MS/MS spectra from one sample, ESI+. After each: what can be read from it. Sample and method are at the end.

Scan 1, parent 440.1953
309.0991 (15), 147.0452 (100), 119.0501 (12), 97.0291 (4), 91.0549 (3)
Ion formula probably C21H30NO9+. Confidence 0.66. It comes off at 4.4 min.
Ranked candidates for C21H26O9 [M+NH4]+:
- O=C(C=Cc1ccc(O)cc1)OC1C(OC2CC=CCC2O)OC(CO)C(O)C1O: 0.10
- none of these: 0.90
Peak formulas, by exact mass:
- 309.0991 C15H17O7+ (C6H13NO2 lost)
- 147.0452 C9H7O2+
- 119.0501 C8H7O+

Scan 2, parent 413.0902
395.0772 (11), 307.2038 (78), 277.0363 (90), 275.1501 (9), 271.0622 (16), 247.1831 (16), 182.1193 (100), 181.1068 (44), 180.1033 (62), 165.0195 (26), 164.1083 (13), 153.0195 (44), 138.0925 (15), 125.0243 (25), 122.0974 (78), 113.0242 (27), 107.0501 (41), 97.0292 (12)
The ion is C21H17O9+. This scan alone may not settle the call. Much of the strong signal is not assigned to this ion. It comes off at 4.5 min.

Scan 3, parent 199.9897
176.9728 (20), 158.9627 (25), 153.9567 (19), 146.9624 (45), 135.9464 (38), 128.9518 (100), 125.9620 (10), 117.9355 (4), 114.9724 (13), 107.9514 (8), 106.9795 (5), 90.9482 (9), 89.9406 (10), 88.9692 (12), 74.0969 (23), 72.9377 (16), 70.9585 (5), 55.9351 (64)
Reads as inorganic or metal-containing ion. Confidence 0.80. It comes off at 4.4 min.

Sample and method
Organism: Mus musculus
Instrument: Q Exactive
Title: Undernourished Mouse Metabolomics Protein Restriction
